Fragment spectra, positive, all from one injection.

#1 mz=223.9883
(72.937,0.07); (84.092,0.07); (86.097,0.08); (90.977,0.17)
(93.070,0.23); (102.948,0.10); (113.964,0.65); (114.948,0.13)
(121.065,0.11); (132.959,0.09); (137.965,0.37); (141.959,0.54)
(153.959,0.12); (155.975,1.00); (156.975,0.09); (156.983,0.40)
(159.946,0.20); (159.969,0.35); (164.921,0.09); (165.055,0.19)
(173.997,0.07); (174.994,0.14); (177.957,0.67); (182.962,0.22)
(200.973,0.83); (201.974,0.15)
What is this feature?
Reads as inorganic or metal-containing ion. Eluted at 572 s.

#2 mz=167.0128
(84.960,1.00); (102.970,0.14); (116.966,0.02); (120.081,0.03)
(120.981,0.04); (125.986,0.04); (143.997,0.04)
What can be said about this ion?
Reads as inorganic or metal-containing ion. Eluted at 576 s.

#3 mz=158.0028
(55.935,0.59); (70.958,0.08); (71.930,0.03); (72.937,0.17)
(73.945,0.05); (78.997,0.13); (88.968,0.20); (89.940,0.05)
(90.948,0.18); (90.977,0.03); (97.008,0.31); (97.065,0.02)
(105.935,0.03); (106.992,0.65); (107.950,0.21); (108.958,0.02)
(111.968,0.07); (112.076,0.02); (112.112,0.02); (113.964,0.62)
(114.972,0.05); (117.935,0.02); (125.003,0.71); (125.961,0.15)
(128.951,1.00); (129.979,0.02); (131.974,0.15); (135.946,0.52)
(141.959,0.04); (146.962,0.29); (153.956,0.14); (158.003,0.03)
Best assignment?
Reads as inorganic or metal-containing ion. Eluted at 579 s.

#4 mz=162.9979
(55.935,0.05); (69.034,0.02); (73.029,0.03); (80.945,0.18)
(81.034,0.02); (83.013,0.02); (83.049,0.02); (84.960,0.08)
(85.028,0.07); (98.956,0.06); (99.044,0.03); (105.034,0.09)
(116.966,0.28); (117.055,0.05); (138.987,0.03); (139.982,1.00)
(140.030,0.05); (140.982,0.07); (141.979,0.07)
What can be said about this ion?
Reads as inorganic or metal-containing ion. Eluted at 581 s.

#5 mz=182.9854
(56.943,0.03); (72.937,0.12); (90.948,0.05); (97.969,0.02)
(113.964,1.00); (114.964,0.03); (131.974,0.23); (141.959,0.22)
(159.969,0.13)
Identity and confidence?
Reads as inorganic or metal-containing ion. Eluted at 582 s.

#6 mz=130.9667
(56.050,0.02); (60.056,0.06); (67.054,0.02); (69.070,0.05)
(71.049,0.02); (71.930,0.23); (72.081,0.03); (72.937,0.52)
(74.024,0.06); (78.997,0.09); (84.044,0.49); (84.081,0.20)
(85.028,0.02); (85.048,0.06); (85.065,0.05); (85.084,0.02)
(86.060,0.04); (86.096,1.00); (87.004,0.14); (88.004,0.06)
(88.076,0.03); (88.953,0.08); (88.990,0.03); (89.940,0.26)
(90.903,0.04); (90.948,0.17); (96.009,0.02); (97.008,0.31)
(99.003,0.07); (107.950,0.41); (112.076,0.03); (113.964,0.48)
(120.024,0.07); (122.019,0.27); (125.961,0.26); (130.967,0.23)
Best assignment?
Reads as iron adduct ion (FeC2H5NO2+). Eluted at 583 s.

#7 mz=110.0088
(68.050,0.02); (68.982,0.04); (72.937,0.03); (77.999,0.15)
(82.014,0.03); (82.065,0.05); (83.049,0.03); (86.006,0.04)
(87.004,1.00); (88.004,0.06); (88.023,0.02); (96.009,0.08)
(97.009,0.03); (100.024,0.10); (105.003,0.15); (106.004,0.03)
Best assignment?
Reads as magnesium adduct ion (MgC3H4NO2+). Eluted at 588 s.

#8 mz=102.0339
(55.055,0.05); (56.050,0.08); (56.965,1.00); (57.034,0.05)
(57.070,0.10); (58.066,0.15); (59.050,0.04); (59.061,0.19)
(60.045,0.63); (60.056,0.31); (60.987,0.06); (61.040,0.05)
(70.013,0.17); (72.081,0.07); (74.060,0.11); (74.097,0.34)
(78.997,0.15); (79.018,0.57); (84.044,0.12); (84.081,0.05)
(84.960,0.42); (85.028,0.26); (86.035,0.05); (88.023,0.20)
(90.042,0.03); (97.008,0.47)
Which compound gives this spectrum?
No formula scored well. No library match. Eluted at 589 s.

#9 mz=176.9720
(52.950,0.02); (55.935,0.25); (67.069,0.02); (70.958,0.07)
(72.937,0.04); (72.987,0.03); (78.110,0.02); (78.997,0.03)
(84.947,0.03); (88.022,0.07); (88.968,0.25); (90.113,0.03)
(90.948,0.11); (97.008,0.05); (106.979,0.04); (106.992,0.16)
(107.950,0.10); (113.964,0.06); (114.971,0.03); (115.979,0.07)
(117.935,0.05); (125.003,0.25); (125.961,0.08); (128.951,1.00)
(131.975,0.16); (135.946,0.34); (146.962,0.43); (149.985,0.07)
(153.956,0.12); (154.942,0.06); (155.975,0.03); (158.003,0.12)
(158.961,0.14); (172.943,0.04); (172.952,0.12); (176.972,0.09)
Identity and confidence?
Reads as inorganic or metal-containing ion. Eluted at 591 s.

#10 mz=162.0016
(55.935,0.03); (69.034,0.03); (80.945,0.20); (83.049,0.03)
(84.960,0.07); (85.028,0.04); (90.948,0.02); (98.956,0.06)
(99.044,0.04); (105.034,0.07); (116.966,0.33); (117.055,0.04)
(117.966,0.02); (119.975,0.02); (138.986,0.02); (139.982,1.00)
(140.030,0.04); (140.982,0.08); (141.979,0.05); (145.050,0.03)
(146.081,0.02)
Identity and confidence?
Reads as inorganic or metal-containing ion. A better scan would help confirm this. Eluted at 591 s.

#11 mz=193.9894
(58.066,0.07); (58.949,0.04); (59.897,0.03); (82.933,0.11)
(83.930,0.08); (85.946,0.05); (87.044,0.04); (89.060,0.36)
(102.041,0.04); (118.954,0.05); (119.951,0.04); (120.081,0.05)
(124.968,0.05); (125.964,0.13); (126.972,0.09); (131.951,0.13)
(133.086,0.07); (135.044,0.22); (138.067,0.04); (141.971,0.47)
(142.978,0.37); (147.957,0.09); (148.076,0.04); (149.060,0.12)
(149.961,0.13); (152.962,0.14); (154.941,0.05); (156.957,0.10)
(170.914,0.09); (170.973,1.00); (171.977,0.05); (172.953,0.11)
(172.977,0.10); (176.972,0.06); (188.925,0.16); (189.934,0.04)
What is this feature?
Reads as inorganic or metal-containing ion. Eluted at 595 s.

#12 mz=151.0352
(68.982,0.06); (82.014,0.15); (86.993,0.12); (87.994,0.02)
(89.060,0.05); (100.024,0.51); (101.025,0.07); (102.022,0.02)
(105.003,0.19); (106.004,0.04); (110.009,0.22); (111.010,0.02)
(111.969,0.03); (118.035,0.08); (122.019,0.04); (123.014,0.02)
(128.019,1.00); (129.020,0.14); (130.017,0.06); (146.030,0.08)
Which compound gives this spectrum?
Reads as magnesium adduct ion (MgC5H7N2O2+). Eluted at 596 s.

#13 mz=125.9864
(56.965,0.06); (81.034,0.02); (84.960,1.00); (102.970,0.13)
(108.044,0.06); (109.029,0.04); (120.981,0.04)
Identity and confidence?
Reads as calcium adduct ion (CaC3H4NO2+). Eluted at 597 s.

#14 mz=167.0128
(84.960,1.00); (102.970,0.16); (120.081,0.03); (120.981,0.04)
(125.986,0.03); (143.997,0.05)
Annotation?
Reads as inorganic or metal-containing ion. Eluted at 597 s.

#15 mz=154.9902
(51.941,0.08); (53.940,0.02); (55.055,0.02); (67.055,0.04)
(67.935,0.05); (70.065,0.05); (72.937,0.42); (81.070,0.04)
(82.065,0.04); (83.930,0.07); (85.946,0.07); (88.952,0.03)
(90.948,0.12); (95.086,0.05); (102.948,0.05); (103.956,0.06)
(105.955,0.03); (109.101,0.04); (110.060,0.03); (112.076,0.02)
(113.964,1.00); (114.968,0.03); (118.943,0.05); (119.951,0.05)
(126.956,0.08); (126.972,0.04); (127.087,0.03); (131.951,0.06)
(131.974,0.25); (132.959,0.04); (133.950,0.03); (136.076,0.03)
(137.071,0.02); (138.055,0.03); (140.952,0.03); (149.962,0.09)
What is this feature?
Reads as inorganic or metal-containing ion. Eluted at 597 s.
